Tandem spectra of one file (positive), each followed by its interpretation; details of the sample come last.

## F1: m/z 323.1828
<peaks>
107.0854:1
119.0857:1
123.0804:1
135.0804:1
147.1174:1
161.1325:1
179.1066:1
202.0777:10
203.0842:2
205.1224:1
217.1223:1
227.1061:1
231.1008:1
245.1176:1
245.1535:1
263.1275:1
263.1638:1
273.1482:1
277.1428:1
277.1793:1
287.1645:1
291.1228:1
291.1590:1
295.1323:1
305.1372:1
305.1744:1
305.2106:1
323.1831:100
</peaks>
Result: Fragments with one fitting formula: 161.1325 C12H17+, 123.0804 C8H11O+, 119.0857 C9H11+, 107.0854 C8H11+. Observed at 491 s.

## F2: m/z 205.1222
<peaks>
85.0284:7 C4H5O2+
95.0855:2 C7H11+
105.0698:4 C8H9+
107.0854:5 C8H11+ loss of C5H6O2
117.0700:4 C9H9+ loss of C4H8O2
119.0853:5 C9H11+ loss of C4H6O2
121.0648:3 C8H9O+ loss of C5H8O
121.1011:13 C9H13+ loss of C4H4O2
131.0857:6 C10H11+ loss of C3H6O2
133.1012:4 C10H13+ loss of C3H4O2
135.0804:5 C9H11O+ loss of C4H6O
145.0646:4 C10H9O+ loss of C3H8O
145.1012:23 C11H13+ loss of C2H4O2
149.0598:21 C9H9O2+ loss of C4H8
149.0962:4 C10H13O+ loss of C3H4O
159.0807:4 C11H11O+ loss of C2H6O
159.1169:12 C12H15+ loss of CH2O2
161.0962:3 C11H13O+ loss of C2H4O
163.0748:5 C10H11O2+ loss of C3H6
163.1117:8 C11H15O+ loss of C2H2O
173.0962:3 C12H13O+ loss of CH4O
177.0909:5 C11H13O2+ loss of C2H4
177.1275:11 C12H17O+ loss of CO
187.1118:13 C13H15O+ loss of H2O
187.1483:8
202.0777:32
203.0826:4
205.1224:100 precursor
</peaks>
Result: The ion is C13H17O2+. Observed at 500 s.

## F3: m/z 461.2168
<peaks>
81.0698:3 C6H9+
95.0492:4 C6H7O+
95.0854:3
107.0854:4 C8H11+
109.1015:4 C8H13+
121.0650:3
143.0850:3
163.0755:5 C10H11O2+
187.1123:3
202.0777:84
203.0831:16
269.1185:3
295.1326:4 C19H19O3+
319.1685:3
351.1614:4
355.1559:4
355.1892:4
383.1877:5
401.1962:6 C23H29O6+ loss of C2H4O2
415.2116:5 C24H31O6+ loss of CH2O2
417.1876:3
417.2264:3
425.1963:5 C25H29O6+ loss of 2 H2O
429.1529:6
429.1908:7 C24H29O7+ loss of CH4O
443.2045:9
443.2413:3
461.2157:100 precursor
</peaks>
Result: Ion formula probably C25H33O8+. Observed at 474 s.

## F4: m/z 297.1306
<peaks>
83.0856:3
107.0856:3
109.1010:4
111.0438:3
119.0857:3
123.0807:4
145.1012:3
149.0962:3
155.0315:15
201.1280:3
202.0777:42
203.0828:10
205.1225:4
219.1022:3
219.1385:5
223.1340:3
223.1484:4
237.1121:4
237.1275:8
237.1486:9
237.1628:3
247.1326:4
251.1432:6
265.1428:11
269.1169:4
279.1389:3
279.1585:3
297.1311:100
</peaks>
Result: The ion is C13H22NaO6+. This ion alone may not settle the call. Observed at 478 s.

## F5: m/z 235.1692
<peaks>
81.0700:11 C6H9+
93.0698:14 C7H9+
95.0855:14 C7H11+
107.0854:13 C8H11+
119.0857:15 C9H11+
121.1013:15 C9H13+
123.0110:12
123.0804:13 C8H11O+
133.1012:20 C10H13+
135.1171:9 C10H15+
137.0963:15 C9H13O+ loss of C6H10O
147.1169:16 C11H15+ loss of C4H8O2
159.1169:15 C12H15+ loss of C3H8O2
161.0963:16 C11H13O+ loss of C4H10O
161.1324:14 C12H17+ loss of C3H6O2
175.0755:14
175.1117:30 C12H15O+ loss of C3H8O
175.1483:17 C13H19+ loss of C2H4O2
189.1277:12 C13H17O+ loss of C2H6O
189.1636:22 C14H21+ loss of CH2O2
199.1488:10 C15H19+ loss of 2 H2O
202.0777:88
203.0837:17
203.1064:12
207.1742:14 C14H23O+ loss of CO
217.1223:15
217.1588:30 C15H21O+ loss of H2O
235.1692:100 precursor
</peaks>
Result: The ion is C15H23O2+. Observed at 497 s.

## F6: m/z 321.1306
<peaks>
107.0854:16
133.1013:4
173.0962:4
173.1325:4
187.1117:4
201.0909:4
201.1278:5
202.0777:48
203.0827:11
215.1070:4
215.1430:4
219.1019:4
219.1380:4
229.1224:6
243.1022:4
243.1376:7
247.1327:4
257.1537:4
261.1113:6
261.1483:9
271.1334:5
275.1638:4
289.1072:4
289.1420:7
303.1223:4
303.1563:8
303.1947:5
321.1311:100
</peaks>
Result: Probably not a sample metabolite as such: calcium adduct ion, CaC15H25N2OS+. Observed at 479 s.

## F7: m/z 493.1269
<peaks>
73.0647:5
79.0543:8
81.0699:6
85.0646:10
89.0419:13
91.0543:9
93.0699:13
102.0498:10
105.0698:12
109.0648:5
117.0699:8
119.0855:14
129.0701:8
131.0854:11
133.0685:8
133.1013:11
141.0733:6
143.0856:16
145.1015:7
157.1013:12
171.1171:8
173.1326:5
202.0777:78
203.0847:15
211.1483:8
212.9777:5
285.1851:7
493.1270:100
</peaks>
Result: Fragments with one fitting formula: 173.1326 C13H17+, 171.1171 C13H15+, 157.1013 C12H13+, 145.1015 C11H13+, 143.0856 C11H11+, 133.1013 C10H13+, 131.0854 C10H11+, 129.0701 C10H9+, 119.0855 C9H11+, 117.0699 C9H9+, 109.0648 C7H9O+, 105.0698 C8H9+, 93.0699 C7H9+, 91.0543 C7H7+, 85.0646 C5H9O+, 81.0699 C6H9+, 79.0543 C6H7+, 73.0647 C4H9O+. Ranked ion formulas (unconfirmed): C22H25N2O9S+ (score 0.11, explains 100%). Observed at 479 s.

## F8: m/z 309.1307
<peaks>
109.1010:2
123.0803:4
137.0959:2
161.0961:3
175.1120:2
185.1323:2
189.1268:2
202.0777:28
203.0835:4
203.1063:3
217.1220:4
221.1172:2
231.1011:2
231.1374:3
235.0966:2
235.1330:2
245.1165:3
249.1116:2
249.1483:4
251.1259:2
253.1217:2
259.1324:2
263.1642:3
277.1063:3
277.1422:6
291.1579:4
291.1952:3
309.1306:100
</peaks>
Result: The ion is C14H22NaO6+. This ion alone may not settle the call. Observed at 482 s.

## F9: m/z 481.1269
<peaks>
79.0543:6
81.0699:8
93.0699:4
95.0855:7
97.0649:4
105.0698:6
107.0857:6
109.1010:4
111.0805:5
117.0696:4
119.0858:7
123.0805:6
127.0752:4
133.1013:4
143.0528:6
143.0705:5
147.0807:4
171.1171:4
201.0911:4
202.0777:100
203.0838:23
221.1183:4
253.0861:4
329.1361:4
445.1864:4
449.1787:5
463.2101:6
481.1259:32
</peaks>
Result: Fragments with one fitting formula: 123.0805 C8H11O+, 119.0858 C9H11+, 111.0805 C7H11O+, 107.0857 C8H11+, 105.0698 C8H9+, 95.0855 C7H11+, 81.0699 C6H9+, 79.0543 C6H7+. Observed at 485 s.

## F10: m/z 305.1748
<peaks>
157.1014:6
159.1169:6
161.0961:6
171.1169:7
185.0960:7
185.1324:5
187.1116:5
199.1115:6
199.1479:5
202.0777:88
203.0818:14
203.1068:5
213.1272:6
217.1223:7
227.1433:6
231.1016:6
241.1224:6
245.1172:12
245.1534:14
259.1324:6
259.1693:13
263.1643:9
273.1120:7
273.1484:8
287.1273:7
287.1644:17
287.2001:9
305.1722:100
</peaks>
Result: The ion is C18H25O4+. Observed at 490 s.

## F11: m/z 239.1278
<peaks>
71.0491:4 C4H7O+
81.0698:5 C6H9+
93.0699:4 C7H9+
95.0856:7 C7H11+
97.0647:4 C6H9O+
107.0855:5 C8H11+
109.1011:12 C8H13+
119.0856:7 C9H11+
121.1012:6 C9H13+
123.0805:7 C8H11O+
125.0598:5 C7H9O2+
125.0960:4 C8H13O+
133.1012:7 C10H13+
135.1171:4 C10H15+
137.0960:6 C9H13O+
145.1010:6 C11H13+ loss of C2H6O4
161.1325:10 C12H17+ loss of CH2O4
163.1122:4 C11H15O+ loss of C2H4O3
165.0907:4 C10H13O2+ loss of C3H6O2
179.1066:7 C11H15O2+ loss of C2H4O2
179.1431:8
185.1325:5
197.1535:14
202.0777:22
207.1380:11
211.1693:24
221.1538:7
239.1281:100 precursor
</peaks>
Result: Ion formula probably C13H19O4+. Observed at 493 s.

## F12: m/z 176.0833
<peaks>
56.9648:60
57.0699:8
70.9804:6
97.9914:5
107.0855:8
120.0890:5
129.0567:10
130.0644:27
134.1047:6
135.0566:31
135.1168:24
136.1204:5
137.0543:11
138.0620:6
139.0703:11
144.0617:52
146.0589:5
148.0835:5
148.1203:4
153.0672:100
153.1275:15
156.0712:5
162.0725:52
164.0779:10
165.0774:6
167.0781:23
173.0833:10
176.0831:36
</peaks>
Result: Fragments with one fitting formula: 107.0855 C8H11+, 57.0699 C4H9+. Observed at 499 s.

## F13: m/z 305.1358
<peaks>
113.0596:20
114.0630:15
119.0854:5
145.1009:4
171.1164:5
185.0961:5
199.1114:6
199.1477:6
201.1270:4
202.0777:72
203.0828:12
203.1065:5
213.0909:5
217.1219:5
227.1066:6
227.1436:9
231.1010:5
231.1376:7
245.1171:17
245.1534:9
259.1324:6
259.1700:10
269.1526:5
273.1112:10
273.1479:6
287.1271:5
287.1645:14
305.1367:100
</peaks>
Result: The ion is C15H22NaO5+. This ion alone may not settle the call. Observed at 480 s.

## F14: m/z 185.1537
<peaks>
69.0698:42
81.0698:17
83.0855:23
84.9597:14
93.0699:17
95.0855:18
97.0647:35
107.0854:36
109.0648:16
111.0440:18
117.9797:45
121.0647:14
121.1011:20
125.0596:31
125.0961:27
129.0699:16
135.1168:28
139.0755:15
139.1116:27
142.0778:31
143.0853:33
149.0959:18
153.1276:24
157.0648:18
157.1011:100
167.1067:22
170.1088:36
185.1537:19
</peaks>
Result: Likely formula C11H20O2 ([M+H]+, ion C11H21O2+). Observed at 500 s.

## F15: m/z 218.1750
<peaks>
54.0752:3
57.0336:8 C3H5O+
69.0701:3
81.0334:19 C5H5O+
81.0699:6 C6H9+
123.1168:64 C9H15+ loss of C2H9NO3
140.8591:3
151.1119:11 C10H15O+ loss of CH9NO2
169.1225:11 C10H17O2+ loss of CH7NO
172.1202:4
187.1330:50 C10H19O3+ loss of CH5N
190.1310:4
200.1159:3
201.1487:19 C11H21O3+ loss of NH3
202.0777:100
203.0843:19
</peaks>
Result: The ion is C11H24NO3+. This ion alone may not settle the call. Observed at 482 s.

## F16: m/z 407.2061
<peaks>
93.0700:3 C7H9+
95.0854:4 C7H11+
109.0649:3 C7H9O+
111.0805:4 C7H11O+
173.0968:4 C12H13O+
191.1073:3 C12H15O2+
202.0777:63
203.0830:12
227.1068:3 C15H15O2+
247.1337:3 C15H19O3+
255.1378:3 C17H19O2+
269.1537:3 C18H21O2+
283.1330:3
301.1436:3 C18H21O4+
311.1640:3 C20H23O3+ loss of C2H8O4
315.1230:3
315.1598:5 C19H23O4+ loss of C3H8O3
329.1387:3 C19H21O5+ loss of C3H10O2
329.1753:5 C20H25O4+ loss of C2H6O3
343.1906:3 C21H27O4+ loss of CH2O2 + H2O
347.1852:5 C20H27O5+ loss of C2H4O2
357.1713:3
371.1846:3 C22H27O5+ loss of 2 H2O
375.1808:6 C21H27O6+ loss of CH4O
389.1582:4
389.1971:4
389.2326:3
407.2047:100 precursor
</peaks>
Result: Ion formula probably C22H31O7+. This scan alone may not settle the call. Observed at 494 s.

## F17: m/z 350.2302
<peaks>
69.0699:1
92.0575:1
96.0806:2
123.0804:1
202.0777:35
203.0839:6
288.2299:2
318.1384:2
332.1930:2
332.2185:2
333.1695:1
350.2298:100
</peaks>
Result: The ion is C18H33NNaO4+. This ion alone may not settle the call. Observed at 493 s.

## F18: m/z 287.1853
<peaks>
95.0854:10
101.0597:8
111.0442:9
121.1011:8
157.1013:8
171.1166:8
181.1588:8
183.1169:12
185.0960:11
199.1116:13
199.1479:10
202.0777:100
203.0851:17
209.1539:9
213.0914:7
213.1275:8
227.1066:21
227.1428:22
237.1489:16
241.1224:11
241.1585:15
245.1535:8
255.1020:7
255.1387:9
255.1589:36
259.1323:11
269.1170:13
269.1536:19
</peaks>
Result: The ion is C15H27O5+. This ion alone may not settle the call. Observed at 488 s.

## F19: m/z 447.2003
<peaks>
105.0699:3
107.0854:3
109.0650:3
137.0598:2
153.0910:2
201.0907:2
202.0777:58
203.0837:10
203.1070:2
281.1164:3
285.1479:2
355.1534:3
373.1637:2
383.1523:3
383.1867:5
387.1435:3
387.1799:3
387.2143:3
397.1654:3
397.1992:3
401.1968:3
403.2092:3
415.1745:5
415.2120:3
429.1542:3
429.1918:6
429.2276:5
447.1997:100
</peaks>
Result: Ranked ion formulas (unconfirmed): C24H31O8+ (score 0.55, explains 59%). The first would be C24H30O8 as [M+H]+. Assuming C24H31O8+: peaks explained: 429.1918 C24H29O7+, 415.1745 C23H27O7+, 401.1968 C23H29O6+, 397.1654 C23H25O6+, 387.1799 C22H27O6+, 387.1435 C21H23O7+, 373.1637 C21H25O6+, 355.1534 C21H23O5+, 285.1479 C18H21O3+, 281.1164 C18H17O3+, 203.1070 C13H15O2+, 201.0907 C13H13O2+, 137.0598 C8H9O2+, 109.0650 C7H9O+, 107.0854 C8H11+, 105.0699 C8H9+. Observed at 474 s.

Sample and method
Listed for the study as a whole: Synechococcus, environmental samples
Instrument: Orbitrap Exploris 480
Preparation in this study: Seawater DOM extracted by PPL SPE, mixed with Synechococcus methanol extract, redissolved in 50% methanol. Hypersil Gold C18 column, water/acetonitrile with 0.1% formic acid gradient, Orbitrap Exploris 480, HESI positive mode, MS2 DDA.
Material: marine DOM extract only
Method: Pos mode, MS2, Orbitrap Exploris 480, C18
Study: DOM Interlab Ring Trial LCMS - Lab 26
